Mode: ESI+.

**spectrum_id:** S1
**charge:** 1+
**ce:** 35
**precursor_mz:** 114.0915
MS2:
[59.0671,14.3],
[70.0658,100.0] C4H8N+ (loss of C2H4O),
[85.0492,18.8],
[88.0762,26.6] C4H10NO+ (loss of C2H2),
[111.1168,17.6]
$$$$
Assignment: Ion C6H12NO+, likely [M+H]+ of C6H11NO; structure open. It comes off at 21.4 min.
Structure candidates for C6H11NO [M+H]+, most likely first: 2,4,5-trimethyl-2,5-dihydro-1,3-oxazole, CC1=NC(C)OC1C 0.14; something else 0.86

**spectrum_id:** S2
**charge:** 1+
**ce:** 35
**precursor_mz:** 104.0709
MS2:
[57.0343,20.4] C3H5O+ (loss of CH5NO),
[58.0660,27.5] C3H8N+ (loss of CH2O2),
[86.0605,100.0] C4H8NO+ (loss of H2O),
[90.0716,7.5],
[100.9861,7.1],
[104.0709,97.5] C4H10NO2+ (precursor)
$$$$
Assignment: [M+H]+ of C4H9NO2; best candidate, uncertain: 3-aminoisobutanoic acid, CC(CN)C(=O)O. It comes off at 21.4 min.
Structure candidates for C4H9NO2 [M+H]+, most likely first: 3-aminoisobutanoic acid, CC(CN)C(=O)O 0.62; something else 0.38

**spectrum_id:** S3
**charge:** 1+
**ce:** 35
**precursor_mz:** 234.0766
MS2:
[112.0741,19.4] C4H11NNaO+,
[131.8411,4.9],
[144.9928,100.0] C3H6NaO3S+ (loss of C4H11NO),
[155.0712,6.7],
[173.0819,18.0],
[217.1081,15.6],
[234.0748,36.5] C7H17NNaO4S+ (precursor)
$$$$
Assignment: [M+Na]+ of C7H17NO4S; best candidate, uncertain: C[N+](C)(CCO)CCCS(=O)(=O)[O-]. It comes off at 21.5 min.
Structure candidates for C7H17NO4S [M+Na]+, most likely first: C[N+](C)(CCO)CCCS(=O)(=O)[O-] 0.59; something else 0.41

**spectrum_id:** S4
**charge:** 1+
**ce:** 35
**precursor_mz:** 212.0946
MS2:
[58.0661,0.6] C3H8N+,
[72.0814,2.2] C4H10N+,
[90.0918,7.3] C4H12NO+,
[123.0111,5.0] C3H7O3S+ (loss of C4H11NO),
[168.0690,3.4] C5H14NO3S+ (loss of C2H4O),
[212.0949,100.0] C7H18NO4S+ (precursor)
$$$$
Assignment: Composition C7H18NO4S+; not identified further. Likely class: Organic sulfonic acids and derivatives. It comes off at 21.5 min.
Structure candidates for C7H17NO4S [M+H]+, most likely first: C[N+](C)(CCO)CCCS(=O)(=O)[O-] 0.30; something else 0.70

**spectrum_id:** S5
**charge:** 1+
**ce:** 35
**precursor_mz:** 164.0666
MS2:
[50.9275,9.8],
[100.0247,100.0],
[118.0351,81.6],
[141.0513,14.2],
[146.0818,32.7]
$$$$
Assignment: Probably not a sample metabolite as such: magnesium adduct ion, MgC6H10N3O+. It comes off at 21.5 min.

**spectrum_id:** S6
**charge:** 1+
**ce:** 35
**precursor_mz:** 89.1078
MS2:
[72.0814,100.0] C4H10N+ (loss of NH3)
$$$$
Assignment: Likely Putrescine, NCCCCN (C4H12N2, [M+H]+). Likely class: Organonitrogen compounds. It comes off at 21.5 min.
Structure candidates for C4H12N2 [M+H]+, most likely first: Putrescine, NCCCCN 0.90; something else 0.10

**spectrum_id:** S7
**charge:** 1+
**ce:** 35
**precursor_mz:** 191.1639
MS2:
[57.0708,15.9] C4H9+,
[59.0499,100.0] C3H7O+,
[65.0354,8.0],
[70.8937,8.9],
[78.9950,8.7],
[148.9857,10.6],
[174.0019,16.7]
$$$$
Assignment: Ion C10H23O3+, likely [M+H]+ of C10H22O3; structure open. Likely class: Organooxygen compounds. A better scan would help confirm this. It comes off at 21.6 min.

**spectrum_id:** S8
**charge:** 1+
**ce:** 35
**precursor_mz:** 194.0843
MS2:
[71.0735,5.0],
[72.0814,51.6] C4H10N+,
[87.0445,13.9] C4H7O2+,
[123.0113,24.7] C3H7O3S+ (loss of C4H9N),
[135.0441,7.2],
[141.0213,3.5],
[147.0802,9.1],
[194.0845,100.0] C7H16NO3S+ (precursor)
$$$$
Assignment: Best ion formula, uncertain: C7H16NO3S+. It comes off at 21.7 min.

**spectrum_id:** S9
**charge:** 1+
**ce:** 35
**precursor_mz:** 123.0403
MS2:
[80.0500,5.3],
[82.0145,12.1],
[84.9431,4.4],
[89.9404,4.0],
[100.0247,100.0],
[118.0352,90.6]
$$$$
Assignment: Probably not a sample metabolite as such: magnesium adduct ion, MgC4H7N2O+. It comes off at 21.7 min.

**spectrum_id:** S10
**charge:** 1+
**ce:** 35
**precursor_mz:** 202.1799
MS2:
[62.0608,9.7] C2H8NO+,
[91.9895,3.8],
[97.0134,3.6],
[102.0916,31.1] C5H12NO+,
[113.1413,3.5],
[115.0472,3.7],
[116.8430,3.4],
[202.1800,100.0] C11H24NO2+ (precursor)
$$$$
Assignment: Likely 4-Hydroxy-1-(2-hydroxyethyl)-2,2,6,6-tetramethylpiperidine, CC1(C)CC(O)CC(C)(C)N1CCO (C11H23NO2, [M+H]+). It comes off at 21.7 min.
Structure candidates for C11H23NO2 [M+H]+, most likely first: 4-Hydroxy-1-(2-hydroxyethyl)-2,2,6,6-tetramethylpiperidine, CC1(C)CC(O)CC(C)(C)N1CCO 0.75; 1-(methoxymethyl)-2,2,6,6-tetramethylpiperidin-4-ol, COCN1C(C)(C)CC(O)CC1(C)C 0.03; something else 0.22

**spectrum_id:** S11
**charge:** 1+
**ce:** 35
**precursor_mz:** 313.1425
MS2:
[91.0547,100.0] C7H7+,
[149.0234,50.0] C8H5O3+,
[176.0264,8.1],
[193.1350,7.1]
$$$$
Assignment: Likely Benzyl butyl phthalate, CCCCOC(=O)c1ccccc1C(=O)OCc1ccccc1 or a close isomer (C19H20O4, [M+H]+). Likely class: Benzene and substituted derivatives. It comes off at 21.7 min.
Structure candidates for C19H20O4 [M+H]+, most likely first: Benzyl butyl phthalate, CCCCOC(=O)c1ccccc1C(=O)OCc1ccccc1 0.86; something else 0.14

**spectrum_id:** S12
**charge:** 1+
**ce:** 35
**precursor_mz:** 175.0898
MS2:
[51.9586,4.4],
[88.0221,85.2] C3H6NS+ (loss of C4H9NO),
[102.0769,5.0],
[130.0322,100.0] C5H8NOS+ (loss of C2H7N)
$$$$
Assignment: Ion C7H15N2OS+, likely [M+H]+ of C7H14N2OS; structure open. It comes off at 21.7 min.

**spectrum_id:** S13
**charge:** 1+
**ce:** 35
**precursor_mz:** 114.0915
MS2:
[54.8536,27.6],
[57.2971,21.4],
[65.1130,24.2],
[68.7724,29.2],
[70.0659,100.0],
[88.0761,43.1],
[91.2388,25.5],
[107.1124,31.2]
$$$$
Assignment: Ion C6H12NO+, likely [M+H]+ of C6H11NO; structure open. It comes off at 21.8 min.

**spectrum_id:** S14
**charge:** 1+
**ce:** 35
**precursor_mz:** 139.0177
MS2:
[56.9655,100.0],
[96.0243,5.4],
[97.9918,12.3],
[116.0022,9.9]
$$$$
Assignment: Probably not a sample metabolite as such: calcium adduct ion, CaC4H7N2O+. A better scan would help confirm this. It comes off at 21.8 min.

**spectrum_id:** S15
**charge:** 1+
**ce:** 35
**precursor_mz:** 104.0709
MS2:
[57.0343,13.3] C3H5O+ (loss of CH5NO),
[58.0660,22.0] C3H8N+ (loss of CH2O2),
[84.9426,7.9],
[86.0606,100.0] C4H8NO+ (loss of H2O),
[104.0710,74.9] C4H10NO2+ (precursor)
$$$$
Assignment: [M+H]+ of C4H9NO2; best candidate, uncertain: 3-aminoisobutanoic acid, CC(CN)C(=O)O. It comes off at 21.8 min.
Structure candidates for C4H9NO2 [M+H]+, most likely first: 3-aminoisobutanoic acid, CC(CN)C(=O)O 0.62; something else 0.38

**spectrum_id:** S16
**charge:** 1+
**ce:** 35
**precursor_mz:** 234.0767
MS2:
[111.0447,4.9] C6H7O2+,
[112.0736,12.8] C4H11NNaO+,
[144.9931,100.0] C3H6NaO3S+ (loss of C4H11NO),
[155.0705,10.2],
[173.0818,17.4],
[217.1077,13.4],
[234.0754,32.0] C7H17NNaO4S+ (precursor)
$$$$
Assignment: [M+Na]+ of C7H17NO4S; best candidate, uncertain: C[N+](C)(CCO)CCCS(=O)(=O)[O-]. Likely class: Organic sulfonic acids and derivatives. It comes off at 21.9 min.
Structure candidates for C7H17NO4S [M+Na]+, most likely first: C[N+](C)(CCO)CCCS(=O)(=O)[O-] 0.59; something else 0.41

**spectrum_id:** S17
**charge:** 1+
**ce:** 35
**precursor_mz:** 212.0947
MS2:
[58.0660,0.6] C3H8N+,
[72.0814,1.9] C4H10N+,
[90.0918,6.9] C4H12NO+,
[123.0112,4.6] C3H7O3S+ (loss of C4H11NO),
[168.0689,3.1] C5H14NO3S+ (loss of C2H4O),
[212.0949,100.0] C7H18NO4S+ (precursor)
$$$$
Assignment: Composition C7H18NO4S+; not identified further. Likely class: Organic sulfonic acids and derivatives. It comes off at 21.9 min.
Structure candidates for C7H17NO4S [M+H]+, most likely first: C[N+](C)(CCO)CCCS(=O)(=O)[O-] 0.30; something else 0.70

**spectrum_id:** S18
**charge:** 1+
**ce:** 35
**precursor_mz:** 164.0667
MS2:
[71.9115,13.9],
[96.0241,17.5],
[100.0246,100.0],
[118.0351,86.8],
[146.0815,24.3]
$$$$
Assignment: Probably not a sample metabolite as such: magnesium adduct ion, MgC6H10N3O+. It comes off at 21.9 min.

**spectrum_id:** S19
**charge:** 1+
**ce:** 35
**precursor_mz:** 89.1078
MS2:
[72.0814,100.0] C4H10N+ (loss of NH3)
$$$$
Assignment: Likely Putrescine, NCCCCN (C4H12N2, [M+H]+). Likely class: Organonitrogen compounds. A better scan would help confirm this. It comes off at 22.0 min.
Structure candidates for C4H12N2 [M+H]+, most likely first: Putrescine, NCCCCN 0.83; something else 0.17

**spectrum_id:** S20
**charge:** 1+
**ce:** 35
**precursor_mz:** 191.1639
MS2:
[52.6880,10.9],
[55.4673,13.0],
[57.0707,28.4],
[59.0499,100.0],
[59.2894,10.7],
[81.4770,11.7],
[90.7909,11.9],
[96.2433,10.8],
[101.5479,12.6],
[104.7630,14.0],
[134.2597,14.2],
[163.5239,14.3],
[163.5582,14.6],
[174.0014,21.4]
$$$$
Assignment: Ion C10H23O3+, likely [M+H]+ of C10H22O3; structure open. Much of the strong signal is not assigned to this ion. It comes off at 22.0 min.

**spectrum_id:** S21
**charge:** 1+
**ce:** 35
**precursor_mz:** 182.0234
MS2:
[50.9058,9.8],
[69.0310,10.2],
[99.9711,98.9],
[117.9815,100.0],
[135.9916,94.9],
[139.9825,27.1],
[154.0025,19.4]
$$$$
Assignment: Likely inorganic or metal-containing ion. It comes off at 22.0 min.

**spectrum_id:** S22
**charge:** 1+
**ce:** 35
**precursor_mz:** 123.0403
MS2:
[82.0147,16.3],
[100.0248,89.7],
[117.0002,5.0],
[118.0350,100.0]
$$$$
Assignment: Probably not a sample metabolite as such: magnesium adduct ion, MgC4H7N2O+. It comes off at 22.1 min.

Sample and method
Organism: Mus musculus
Instrument: Thermo Q Exactive Orbitrap
Study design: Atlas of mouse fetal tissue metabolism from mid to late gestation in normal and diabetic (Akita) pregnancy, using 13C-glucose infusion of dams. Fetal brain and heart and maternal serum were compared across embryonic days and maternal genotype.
Sample metadata: time: embryonic day 15; treatment: 13C-glucose infusion of dam for 3 hours; health: normal pregnancy (euglycemic); material: fetal brain; genotype: wild type dam
Data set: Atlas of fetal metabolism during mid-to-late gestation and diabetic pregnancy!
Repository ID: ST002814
